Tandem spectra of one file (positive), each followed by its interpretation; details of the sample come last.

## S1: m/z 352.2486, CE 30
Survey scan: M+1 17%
strong (>30%): 74.096 [C4H12N+]
medium (5-30%): 80.948
weak (<5%): 149.023 171.183 218.246 287.709 352.250 [precursor]
Result: Best ion formula, uncertain: C20H34NO4+. A better scan would help confirm this. Confidence 0.78. Observed at 8.5 min.

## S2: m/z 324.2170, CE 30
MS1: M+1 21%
strong (>30%): 149.023 [C8H5O3+]
medium (5-30%): 80.948 205.086
Result: Likely formula C18H26O4 ([M+NH4]+, ion C18H30NO4+). Likely class: Benzene and substituted derivatives. Confidence 0.98. Observed at 8.5 min.
Ranked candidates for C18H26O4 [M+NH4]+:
1-O-butyl 2-O-hexyl benzene-1,2-dicarboxylate, CCCCCCOC(=O)c1ccccc1C(=O)OCCCC 12%
none of these 88%

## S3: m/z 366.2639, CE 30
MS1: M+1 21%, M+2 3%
strong (>30%): 88.112 [C5H14N+]
medium (5-30%): 71.086 [C5H11+]
weak (<5%): 80.948
Result: Best ion formula, uncertain: C21H36NO4+. Confidence 0.74. Observed at 8.5 min.

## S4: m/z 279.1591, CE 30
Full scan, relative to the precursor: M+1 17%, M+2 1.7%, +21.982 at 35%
strong (>30%): 149.023 [C8H5O3+]
weak (<5%): 205.086
Result: Tentatively Dibutyl phthalate, CCCCOC(=O)c1ccccc1C(=O)OCCCC or a related isomer (C16H22O4, [M+H]+). Likely class: Benzene and substituted derivatives. Confidence 0.57. Observed at 8.5 min.
Ranked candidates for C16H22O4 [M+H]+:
Dibutyl phthalate, CCCCOC(=O)c1ccccc1C(=O)OCCCC 44%
Diisobutyl phthalate, CC(C)COC(=O)c1ccccc1C(=O)OCC(C)C 6%
Octyl hydrogen phthalate, CCCCCCCCOC(=O)c1ccccc1C(=O)O 5%
none of these 45%

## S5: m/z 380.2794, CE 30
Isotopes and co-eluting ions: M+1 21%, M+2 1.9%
strong (>30%): 102.128 [C6H16N+]
medium (5-30%): 85.101 [C6H13+]
weak (<5%): 80.948
Result: Best ion formula, uncertain: C22H38NO4+. Confidence 0.82. Observed at 8.5 min.

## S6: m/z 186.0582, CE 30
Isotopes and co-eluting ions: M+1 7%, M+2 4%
strong (>30%): 186.058 [precursor]
medium (5-30%): 106.065 [C7H8N+ (CH4O2S lost)]
weak (<5%): 93.057 [C6H7N+•] 168.047 [C8H10NOS+ (H2O lost)]
Result: Best ion formula, uncertain: C8H12NO2S+. The call may need more than this one scan. Confidence 0.82. Observed at 8.5 min.

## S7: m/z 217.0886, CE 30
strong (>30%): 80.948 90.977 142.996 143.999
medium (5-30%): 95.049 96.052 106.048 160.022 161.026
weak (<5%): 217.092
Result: Losses from the precursor: C4H8 to 161.026. By mass alone: 95.049 C6H7O+. Observed at 8.5 min.

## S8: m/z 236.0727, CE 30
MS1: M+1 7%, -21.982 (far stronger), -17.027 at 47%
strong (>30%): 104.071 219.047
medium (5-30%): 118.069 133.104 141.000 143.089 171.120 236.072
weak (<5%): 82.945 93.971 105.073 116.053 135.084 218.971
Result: Losses from the precursor: NH3 to 219.047. By mass alone: 104.071 C4H10NO2+. Observed at 8.5 min.

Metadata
Sample origin: Homo sapiens
Mass spectrometer: Thermo Q Exactive HF hybrid Orbitrap
Treatment: fatty acid supplementation
Genotype: HADHA mutant
Time: 6 days
Mass range: lowmz
Method: reversed phase C18, positive mode
Material: iPSC-derived cardiomyocytes
Study: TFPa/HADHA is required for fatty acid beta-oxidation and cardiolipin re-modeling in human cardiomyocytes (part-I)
